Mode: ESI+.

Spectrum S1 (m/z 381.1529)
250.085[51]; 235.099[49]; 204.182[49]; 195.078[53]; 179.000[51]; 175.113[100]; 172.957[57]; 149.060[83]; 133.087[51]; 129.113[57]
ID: Ion formula probably C17H26NaO8+. This ion alone may not settle the call. Observed at 5.4 min.

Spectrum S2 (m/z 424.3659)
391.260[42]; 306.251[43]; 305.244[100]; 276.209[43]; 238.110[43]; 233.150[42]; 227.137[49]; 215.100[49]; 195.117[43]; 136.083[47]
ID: Ion formula probably C22H50NO6+. This scan alone may not settle the call. Observed at 5.4 min.

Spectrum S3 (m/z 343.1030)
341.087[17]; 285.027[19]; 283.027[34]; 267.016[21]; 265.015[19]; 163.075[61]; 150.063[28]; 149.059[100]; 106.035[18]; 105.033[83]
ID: Probably not a sample metabolite as such: calcium adduct ion, CaC18H23O2S+. Estimated probability 0.55. Observed at 5.4 min.

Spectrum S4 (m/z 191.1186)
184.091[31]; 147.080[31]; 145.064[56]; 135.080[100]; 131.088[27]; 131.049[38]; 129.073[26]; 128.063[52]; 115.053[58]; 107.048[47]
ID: Ion formula probably C11H15N2O+. This scan alone may not settle the call. Estimated probability 0.71. Observed at 5.6 min.
Peaks:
- 147.080 C10H11O+ (loss of CH4N2)
- 145.064 C10H9O+ (loss of CH6N2)
- 135.080 C9H11O+ (loss of C2H4N2)
- 131.049 C9H7O+ (loss of C2H8N2)
- 115.053 C9H7+ (loss of C2H8N2O)
- 107.048 C7H7O+ (loss of C4H8N2)

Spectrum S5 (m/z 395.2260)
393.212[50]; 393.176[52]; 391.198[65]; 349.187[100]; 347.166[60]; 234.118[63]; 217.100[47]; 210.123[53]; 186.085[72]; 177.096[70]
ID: Ion formula probably C18H35O9+. This ion alone may not settle the call. Observed at 3.1 min.

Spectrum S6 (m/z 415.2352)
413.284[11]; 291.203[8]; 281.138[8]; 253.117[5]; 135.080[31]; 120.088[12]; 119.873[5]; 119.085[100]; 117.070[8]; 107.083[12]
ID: Ion formula probably C27H31N2O2+. This scan alone may not settle the call. Estimated probability 0.73. Observed at 5.2 min.
Peaks:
- 135.080 C9H11O+
- 119.085 C9H11+
- 117.070 C9H9+
- 107.083 C8H11+

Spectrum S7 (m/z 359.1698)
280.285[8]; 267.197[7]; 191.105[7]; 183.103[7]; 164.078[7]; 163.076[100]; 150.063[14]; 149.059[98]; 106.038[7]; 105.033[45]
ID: Ion formula probably C17H27O8+. This ion alone may not settle the call. Estimated probability 0.76. Observed at 5.4 min.
Peaks:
- 191.105 C12H15O2+
- 163.076 C10H11O2+
- 149.059 C9H9O2+
- 105.033 C7H5O+

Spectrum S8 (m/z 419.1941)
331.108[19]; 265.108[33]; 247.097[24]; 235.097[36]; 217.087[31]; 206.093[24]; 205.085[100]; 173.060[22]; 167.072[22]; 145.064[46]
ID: Reads as metal adduct ion. Estimated probability 0.56. Observed at 3.6 min.

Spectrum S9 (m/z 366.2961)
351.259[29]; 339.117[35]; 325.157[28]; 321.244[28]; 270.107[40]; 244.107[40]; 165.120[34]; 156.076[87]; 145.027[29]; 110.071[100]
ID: Ion formula probably C20H41NNaO3+. This ion alone may not settle the call. Observed at 4.9 min.

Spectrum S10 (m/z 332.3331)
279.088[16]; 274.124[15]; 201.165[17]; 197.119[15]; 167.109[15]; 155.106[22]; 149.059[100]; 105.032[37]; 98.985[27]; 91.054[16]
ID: Ion formula probably C23H42N+. This scan alone may not settle the call. Observed at 4.9 min.

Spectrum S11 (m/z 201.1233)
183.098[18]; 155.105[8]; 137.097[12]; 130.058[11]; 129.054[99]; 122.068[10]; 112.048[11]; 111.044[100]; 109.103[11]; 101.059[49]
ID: Ion formula probably C9H17N2O3+. Estimated probability 0.53. Observed at 3.4 min.
Peaks:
- 129.054 C6H9O3+ (loss of C3H8N2)
- 111.044 C6H7O2+ (loss of C3H10N2O)
- 101.059 C5H9O2+

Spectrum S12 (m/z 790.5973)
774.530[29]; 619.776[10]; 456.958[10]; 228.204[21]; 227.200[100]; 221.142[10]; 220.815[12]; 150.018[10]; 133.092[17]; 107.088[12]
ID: Ion formula probably C50H80NO6+. Observed at 6.3 min.
Peaks:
- 227.200 C14H27O2+
- 150.018 C7H4NO3+

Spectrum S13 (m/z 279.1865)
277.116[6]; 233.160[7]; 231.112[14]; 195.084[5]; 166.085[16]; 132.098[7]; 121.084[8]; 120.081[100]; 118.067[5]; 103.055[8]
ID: Ion formula probably C19H23N2+. Estimated probability 0.57. Observed at 2.6 min.
Peaks:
- 120.081 C8H10N+
- 103.055 C8H7+

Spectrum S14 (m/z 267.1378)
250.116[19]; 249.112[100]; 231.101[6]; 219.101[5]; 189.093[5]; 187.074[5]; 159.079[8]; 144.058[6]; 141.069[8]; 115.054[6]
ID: Reads as metal adduct ion. Estimated probability 0.64. Observed at 2.7 min.

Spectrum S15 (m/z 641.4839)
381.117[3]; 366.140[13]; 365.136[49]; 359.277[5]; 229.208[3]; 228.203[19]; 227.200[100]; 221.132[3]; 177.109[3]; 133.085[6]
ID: Ion formula probably C33H69O11+. Estimated probability 0.64. Observed at 6.3 min.
Peaks:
- 227.200 C14H27O2+
- 133.085 C6H13O3+
Possible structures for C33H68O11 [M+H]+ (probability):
- CCCCCCCCCCOCCOCCOCCOCCOCCOCCOCCOCCOCCOCCOC(C)C (21%)
- C13-Alcohol-10-ethoxylate, CCCCCCCCCCCCCOCCOCCOCCOCCOCCOCCOCCOCCOCCOCCO (9%)
- none of these (70%)

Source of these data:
Source: Homo sapiens
Acquired on: maXis
Material: skin swab
Dataset: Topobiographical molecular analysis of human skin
